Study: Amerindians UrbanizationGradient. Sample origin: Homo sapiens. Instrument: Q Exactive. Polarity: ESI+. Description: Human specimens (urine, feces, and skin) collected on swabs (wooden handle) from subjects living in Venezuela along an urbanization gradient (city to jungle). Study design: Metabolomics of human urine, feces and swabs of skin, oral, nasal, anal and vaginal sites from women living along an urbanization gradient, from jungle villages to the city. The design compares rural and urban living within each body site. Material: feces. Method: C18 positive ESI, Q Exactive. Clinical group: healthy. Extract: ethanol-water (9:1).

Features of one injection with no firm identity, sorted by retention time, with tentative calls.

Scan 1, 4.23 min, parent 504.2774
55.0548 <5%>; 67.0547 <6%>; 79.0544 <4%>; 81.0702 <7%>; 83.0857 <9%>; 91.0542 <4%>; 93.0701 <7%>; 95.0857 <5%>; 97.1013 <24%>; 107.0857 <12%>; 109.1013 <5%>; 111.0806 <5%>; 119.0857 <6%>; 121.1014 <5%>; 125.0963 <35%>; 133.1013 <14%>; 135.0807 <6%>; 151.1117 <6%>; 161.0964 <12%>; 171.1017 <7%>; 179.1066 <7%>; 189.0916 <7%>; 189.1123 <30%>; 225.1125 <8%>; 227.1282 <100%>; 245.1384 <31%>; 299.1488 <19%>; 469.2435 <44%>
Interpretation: Tentative formulas, best first: C28H42NO5S+ (94% of fragment height). Low-mass fragments fit 125.0963 C8H13O+, 107.0857 C8H11+, 97.1013 C7H13+, 83.0857 C6H11+, 81.0702 C6H9+.

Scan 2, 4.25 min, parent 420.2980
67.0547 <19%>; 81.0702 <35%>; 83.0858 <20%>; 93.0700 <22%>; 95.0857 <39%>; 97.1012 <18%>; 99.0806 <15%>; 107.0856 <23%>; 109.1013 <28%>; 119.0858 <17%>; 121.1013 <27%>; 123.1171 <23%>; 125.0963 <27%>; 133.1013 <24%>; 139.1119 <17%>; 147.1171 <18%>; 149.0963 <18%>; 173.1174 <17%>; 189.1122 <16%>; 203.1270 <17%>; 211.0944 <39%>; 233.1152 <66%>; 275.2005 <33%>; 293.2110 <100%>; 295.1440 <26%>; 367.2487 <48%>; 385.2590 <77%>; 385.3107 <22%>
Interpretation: Low-mass fragments fit 125.0963 C8H13O+, 123.1171 C9H15+, 109.1013 C8H13+, 95.0857 C7H11+, 81.0702 C6H9+.

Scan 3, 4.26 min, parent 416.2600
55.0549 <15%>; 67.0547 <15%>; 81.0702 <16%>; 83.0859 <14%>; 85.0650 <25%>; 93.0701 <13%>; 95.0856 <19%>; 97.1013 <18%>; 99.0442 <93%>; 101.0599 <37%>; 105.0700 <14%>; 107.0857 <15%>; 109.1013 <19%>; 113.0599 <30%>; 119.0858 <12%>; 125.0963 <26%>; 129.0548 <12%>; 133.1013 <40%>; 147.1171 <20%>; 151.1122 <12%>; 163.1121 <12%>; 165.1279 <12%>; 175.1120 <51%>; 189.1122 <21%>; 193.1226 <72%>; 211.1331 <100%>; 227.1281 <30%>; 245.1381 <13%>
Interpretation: Low-mass fragments fit 125.0963 C8H13O+, 113.0599 C6H9O2+, 101.0599 C5H9O2+, 99.0442 C5H7O2+, 85.0650 C5H9O+.

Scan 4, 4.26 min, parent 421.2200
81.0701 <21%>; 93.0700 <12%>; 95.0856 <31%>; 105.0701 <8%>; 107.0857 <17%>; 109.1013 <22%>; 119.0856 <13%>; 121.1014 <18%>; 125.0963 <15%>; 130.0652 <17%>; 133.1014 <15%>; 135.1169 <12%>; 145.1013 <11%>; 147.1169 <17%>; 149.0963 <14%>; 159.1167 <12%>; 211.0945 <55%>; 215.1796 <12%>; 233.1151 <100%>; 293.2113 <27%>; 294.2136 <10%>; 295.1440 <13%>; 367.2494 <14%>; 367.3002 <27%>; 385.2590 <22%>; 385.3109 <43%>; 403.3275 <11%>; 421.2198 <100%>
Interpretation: Ion C21H34NaO7+, likely [M+Na]+ of C21H34O7; structure open. A better scan would help confirm this.

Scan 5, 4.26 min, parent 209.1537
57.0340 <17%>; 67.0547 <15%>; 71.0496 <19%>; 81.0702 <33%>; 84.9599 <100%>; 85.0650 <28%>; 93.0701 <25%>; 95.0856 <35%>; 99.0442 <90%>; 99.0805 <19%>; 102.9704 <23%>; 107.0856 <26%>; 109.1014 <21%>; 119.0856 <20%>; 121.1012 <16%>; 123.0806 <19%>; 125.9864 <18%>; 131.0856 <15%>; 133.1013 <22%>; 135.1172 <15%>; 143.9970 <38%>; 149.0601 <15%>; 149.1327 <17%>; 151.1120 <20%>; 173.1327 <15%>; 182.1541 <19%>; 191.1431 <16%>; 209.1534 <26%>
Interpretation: Ion C13H21O2+, likely [M+H]+ of C13H20O2; structure open.
Candidates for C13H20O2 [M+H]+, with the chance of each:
CC(=O)C=CC12OC1(C)CCCC2(C)C 10%
CC(=O)C=CC1C(C)=CC(O)CC1(C)C 6%
none of these 84%

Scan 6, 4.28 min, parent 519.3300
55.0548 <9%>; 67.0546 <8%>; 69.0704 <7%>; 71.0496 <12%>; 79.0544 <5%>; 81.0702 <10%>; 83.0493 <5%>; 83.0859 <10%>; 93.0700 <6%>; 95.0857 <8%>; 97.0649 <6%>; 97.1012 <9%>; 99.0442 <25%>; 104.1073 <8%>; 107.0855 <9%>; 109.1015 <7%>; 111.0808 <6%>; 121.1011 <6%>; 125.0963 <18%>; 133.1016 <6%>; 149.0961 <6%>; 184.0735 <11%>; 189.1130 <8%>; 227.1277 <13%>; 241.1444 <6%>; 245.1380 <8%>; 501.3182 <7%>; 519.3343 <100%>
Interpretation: Tentative formulas, best first: C25H47N2O9+ (100% of fragment height). Neutral losses: H2O to 501.3182. Low-mass fragments fit 125.0963 C8H13O+, 99.0442 C5H7O2+, 83.0859 C6H11+, 81.0702 C6H9+, 71.0496 C4H7O+.

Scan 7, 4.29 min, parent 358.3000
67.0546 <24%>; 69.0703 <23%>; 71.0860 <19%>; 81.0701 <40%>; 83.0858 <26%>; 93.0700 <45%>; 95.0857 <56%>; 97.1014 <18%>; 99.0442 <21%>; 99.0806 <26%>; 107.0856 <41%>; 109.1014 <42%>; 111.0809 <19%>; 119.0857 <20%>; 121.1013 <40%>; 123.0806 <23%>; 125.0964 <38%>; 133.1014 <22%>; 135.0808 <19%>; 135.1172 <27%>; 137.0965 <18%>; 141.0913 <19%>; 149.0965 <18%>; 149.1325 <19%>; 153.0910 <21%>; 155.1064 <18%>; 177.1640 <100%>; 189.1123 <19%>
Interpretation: Low-mass fragments fit 109.1014 C8H13+, 107.0856 C8H11+, 95.0857 C7H11+, 93.0700 C7H9+, 81.0701 C6H9+.

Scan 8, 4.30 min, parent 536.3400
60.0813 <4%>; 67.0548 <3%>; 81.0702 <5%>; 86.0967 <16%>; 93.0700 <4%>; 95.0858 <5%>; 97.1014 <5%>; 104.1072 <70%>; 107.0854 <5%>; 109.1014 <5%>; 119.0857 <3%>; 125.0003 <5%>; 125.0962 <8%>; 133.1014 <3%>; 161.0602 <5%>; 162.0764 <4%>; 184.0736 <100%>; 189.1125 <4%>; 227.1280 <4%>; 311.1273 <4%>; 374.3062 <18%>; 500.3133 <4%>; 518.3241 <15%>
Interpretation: Tentative formulas, best first: C30H50NO5S+ (84% of fragment height). Low-mass fragments fit 125.0962 C8H13O+, 104.1072 C5H14NO+, 95.0858 C7H11+, 86.0967 C5H12N+, 81.0702 C6H9+.

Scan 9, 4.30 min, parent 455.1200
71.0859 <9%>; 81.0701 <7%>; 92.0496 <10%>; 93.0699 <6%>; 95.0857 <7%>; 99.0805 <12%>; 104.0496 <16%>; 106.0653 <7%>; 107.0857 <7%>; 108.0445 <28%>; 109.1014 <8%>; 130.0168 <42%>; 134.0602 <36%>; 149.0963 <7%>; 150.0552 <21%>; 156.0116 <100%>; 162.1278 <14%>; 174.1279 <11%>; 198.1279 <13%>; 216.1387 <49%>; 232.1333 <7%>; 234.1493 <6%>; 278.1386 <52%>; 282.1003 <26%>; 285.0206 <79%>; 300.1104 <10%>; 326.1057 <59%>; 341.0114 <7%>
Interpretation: Low-mass fragments fit 174.1279 C12H16N+, 162.1278 C11H16N+, 104.0496 C7H6N+, 92.0496 C6H6N+, 71.0859 C5H11+.

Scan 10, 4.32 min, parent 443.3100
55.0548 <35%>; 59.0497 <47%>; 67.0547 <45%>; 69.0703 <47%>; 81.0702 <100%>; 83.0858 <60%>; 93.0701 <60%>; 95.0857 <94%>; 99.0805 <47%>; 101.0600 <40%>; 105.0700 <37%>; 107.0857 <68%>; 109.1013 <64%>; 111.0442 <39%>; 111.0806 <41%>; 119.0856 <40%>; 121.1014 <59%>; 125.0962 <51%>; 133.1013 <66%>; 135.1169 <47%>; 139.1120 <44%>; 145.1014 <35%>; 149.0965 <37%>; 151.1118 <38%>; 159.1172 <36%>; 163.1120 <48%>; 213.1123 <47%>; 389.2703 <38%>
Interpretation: Tentative formulas, best first: C23H43N2O6+ (100% of fragment height). Low-mass fragments fit 109.1013 C8H13+, 107.0857 C8H11+, 95.0857 C7H11+, 83.0858 C6H11+, 81.0702 C6H9+.

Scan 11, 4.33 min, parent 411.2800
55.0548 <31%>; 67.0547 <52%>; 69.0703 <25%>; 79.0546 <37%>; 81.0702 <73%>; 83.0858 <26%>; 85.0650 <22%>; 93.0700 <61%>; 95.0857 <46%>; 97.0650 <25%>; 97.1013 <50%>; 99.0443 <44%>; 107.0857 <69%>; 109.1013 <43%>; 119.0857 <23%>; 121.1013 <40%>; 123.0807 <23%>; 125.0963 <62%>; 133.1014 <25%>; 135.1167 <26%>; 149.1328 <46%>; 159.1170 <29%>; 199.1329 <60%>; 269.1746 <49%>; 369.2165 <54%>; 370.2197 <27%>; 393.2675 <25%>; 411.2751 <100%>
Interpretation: Low-mass fragments fit 125.0963 C8H13O+, 107.0857 C8H11+, 93.0700 C7H9+, 81.0702 C6H9+, 67.0547 C5H7+.

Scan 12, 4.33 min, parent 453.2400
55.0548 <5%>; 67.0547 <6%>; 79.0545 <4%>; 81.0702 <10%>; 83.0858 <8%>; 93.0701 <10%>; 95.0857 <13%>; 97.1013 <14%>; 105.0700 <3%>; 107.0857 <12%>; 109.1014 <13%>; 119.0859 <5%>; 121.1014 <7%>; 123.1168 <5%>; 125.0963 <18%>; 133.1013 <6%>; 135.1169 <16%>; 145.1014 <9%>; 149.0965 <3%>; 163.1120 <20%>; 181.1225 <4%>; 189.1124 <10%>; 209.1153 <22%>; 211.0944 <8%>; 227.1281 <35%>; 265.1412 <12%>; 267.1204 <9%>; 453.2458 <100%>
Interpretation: Low-mass fragments fit 163.1120 C11H15O+, 135.1169 C10H15+, 125.0963 C8H13O+, 97.1013 C7H13+, 95.0857 C7H11+.

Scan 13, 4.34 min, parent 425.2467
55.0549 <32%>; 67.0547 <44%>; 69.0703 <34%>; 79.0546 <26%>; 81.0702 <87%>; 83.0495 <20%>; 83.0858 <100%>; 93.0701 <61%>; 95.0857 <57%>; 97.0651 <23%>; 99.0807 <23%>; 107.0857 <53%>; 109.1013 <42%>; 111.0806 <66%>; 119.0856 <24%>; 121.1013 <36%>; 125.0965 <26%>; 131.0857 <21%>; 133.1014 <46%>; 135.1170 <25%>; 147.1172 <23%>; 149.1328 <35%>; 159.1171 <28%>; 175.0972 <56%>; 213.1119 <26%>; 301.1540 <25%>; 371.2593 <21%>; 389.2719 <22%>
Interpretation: Tentative formulas, best first: C22H37N2O4S+ (96% of fragment height); C23H38O5P+ (96% of fragment height). Neutral losses: HCl to 389.2719. Low-mass fragments fit 111.0806 C7H11O+, 95.0857 C7H11+, 93.0701 C7H9+, 83.0858 C6H11+, 81.0702 C6H9+.

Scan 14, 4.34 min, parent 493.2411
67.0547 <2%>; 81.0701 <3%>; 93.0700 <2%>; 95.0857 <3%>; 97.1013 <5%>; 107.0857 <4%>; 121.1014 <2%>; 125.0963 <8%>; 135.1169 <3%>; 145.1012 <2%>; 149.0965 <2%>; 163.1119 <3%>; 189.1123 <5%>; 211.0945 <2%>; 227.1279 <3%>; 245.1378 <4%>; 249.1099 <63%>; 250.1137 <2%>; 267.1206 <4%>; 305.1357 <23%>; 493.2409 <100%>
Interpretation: Ion C24H38NaO9+, likely [M+Na]+ of C24H38O9; structure open.

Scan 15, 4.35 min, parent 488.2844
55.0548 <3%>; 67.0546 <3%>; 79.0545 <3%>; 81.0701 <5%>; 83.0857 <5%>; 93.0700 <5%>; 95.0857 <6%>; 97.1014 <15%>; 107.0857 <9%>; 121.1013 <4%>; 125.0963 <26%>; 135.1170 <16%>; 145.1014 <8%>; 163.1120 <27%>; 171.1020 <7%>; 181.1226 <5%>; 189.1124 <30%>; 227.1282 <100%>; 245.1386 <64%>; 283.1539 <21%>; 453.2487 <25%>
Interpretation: Ion formula probably C24H42NO9+. This ion alone may not settle the call.

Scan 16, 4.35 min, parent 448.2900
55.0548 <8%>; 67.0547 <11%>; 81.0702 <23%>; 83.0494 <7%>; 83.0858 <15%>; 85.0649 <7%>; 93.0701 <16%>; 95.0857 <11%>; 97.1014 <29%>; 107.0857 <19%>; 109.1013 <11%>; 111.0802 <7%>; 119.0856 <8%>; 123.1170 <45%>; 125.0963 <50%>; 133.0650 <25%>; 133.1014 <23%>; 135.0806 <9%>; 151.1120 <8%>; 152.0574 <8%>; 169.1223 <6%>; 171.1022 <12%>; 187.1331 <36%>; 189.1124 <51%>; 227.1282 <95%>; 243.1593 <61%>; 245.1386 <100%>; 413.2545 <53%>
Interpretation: Peaks explained: 413.2545 C22H37O7+, 245.1386 C12H21O5+, 243.1593 C13H23O4+, 227.1282 C12H19O4+, 189.1124 C9H17O4+, 125.0963 C8H13O+. Ion formula probably C22H42NO8+.

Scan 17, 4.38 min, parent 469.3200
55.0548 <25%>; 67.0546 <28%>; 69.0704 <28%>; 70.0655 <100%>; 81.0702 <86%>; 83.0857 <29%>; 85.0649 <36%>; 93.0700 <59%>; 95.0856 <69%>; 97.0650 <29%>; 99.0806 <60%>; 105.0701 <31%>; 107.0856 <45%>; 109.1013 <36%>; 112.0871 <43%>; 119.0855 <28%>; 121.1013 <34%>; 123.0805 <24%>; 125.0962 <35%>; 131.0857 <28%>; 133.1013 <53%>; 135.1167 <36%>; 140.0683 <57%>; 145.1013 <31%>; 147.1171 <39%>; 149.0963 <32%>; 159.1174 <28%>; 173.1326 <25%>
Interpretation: Low-mass fragments fit 99.0806 C6H11O+, 95.0856 C7H11+, 93.0700 C7H9+, 81.0702 C6H9+, 70.0655 C4H8N+.

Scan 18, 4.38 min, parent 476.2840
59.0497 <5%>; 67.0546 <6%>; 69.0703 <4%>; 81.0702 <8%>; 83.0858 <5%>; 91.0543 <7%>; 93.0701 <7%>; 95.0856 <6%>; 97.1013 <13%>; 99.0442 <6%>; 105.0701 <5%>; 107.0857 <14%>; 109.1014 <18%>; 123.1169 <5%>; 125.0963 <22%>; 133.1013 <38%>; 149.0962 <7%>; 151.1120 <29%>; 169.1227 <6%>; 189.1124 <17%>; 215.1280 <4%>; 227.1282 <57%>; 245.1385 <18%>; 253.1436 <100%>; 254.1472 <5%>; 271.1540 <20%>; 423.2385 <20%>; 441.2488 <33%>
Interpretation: Ion C23H42NO9+, likely [M+NH4]+ of C23H38O9; structure open. A better scan would help confirm this.

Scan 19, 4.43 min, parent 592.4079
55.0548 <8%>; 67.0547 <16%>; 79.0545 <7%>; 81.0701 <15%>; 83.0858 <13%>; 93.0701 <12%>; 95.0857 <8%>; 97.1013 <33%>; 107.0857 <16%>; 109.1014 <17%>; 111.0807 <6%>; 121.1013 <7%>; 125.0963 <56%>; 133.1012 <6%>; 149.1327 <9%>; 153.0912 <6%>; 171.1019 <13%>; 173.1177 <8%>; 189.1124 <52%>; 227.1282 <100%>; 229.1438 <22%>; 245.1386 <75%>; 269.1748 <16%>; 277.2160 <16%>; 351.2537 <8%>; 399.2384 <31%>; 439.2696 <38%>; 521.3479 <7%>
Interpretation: Low-mass fragments fit 125.0963 C8H13O+, 109.1014 C8H13+, 107.0857 C8H11+, 97.1013 C7H13+, 67.0547 C5H7+.
